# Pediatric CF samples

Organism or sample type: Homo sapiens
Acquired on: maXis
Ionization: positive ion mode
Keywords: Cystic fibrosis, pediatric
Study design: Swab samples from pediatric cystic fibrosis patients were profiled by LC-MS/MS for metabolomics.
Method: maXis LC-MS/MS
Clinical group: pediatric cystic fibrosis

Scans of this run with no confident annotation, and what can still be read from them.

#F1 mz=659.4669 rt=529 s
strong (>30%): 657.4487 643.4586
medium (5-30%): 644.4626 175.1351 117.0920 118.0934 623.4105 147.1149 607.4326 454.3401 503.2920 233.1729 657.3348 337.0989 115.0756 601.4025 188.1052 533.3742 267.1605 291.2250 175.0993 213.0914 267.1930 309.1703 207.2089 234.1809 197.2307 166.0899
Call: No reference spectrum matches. No formula scored well. Fragments with one fitting formula: 115.0756 C6H11O2+.

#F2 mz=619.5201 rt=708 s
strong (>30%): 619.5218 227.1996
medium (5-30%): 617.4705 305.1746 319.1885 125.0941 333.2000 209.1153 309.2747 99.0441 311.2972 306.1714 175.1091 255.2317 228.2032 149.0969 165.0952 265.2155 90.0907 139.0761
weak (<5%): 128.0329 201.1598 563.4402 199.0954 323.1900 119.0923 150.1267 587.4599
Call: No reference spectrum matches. No formula scored well. Fragments with one fitting formula: 150.1267 C10H16N+, 99.0441 C5H7O2+, 90.0907 C4H12NO+.

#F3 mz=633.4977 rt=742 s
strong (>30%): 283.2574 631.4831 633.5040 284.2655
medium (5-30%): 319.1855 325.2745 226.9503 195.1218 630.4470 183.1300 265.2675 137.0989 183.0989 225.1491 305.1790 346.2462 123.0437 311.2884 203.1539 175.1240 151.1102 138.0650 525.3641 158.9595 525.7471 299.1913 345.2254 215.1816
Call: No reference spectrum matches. No formula scored well. Fragments with one fitting formula: 138.0650 C6H8N3O+, 123.0437 C7H7O2+.

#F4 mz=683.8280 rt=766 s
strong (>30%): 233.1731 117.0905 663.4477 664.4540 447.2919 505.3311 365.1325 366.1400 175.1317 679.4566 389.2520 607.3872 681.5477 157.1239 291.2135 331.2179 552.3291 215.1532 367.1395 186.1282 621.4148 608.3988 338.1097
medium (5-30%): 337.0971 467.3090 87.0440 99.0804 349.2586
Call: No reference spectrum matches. No formula scored well. Fragments with one fitting formula: 99.0804 C6H11O+, 87.0440 C4H7O2+.

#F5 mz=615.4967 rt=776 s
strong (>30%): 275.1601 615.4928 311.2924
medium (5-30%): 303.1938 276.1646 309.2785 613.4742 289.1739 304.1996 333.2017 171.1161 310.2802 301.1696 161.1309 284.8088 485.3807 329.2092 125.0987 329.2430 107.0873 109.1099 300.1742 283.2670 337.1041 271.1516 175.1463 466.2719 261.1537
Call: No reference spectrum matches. No formula scored well. Fragments with one fitting formula: 171.1161 C13H15+.

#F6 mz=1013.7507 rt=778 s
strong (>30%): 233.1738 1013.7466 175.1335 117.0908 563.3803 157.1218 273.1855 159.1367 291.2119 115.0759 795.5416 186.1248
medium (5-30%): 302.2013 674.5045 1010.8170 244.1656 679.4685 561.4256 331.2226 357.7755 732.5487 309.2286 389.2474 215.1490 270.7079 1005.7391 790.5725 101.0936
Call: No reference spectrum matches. No formula scored well. Fragments with one fitting formula: 157.1218 C9H17O2+, 117.0908 C6H13O2+.

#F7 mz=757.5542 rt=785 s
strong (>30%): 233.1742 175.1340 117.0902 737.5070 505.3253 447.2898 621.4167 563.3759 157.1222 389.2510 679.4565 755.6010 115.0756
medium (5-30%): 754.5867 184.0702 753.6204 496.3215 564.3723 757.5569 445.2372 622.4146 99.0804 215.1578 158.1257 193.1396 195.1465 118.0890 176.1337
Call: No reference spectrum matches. No formula scored well. Fragments with one fitting formula: 157.1222 C9H17O2+, 115.0756 C6H11O2+, 99.0804 C6H11O+.
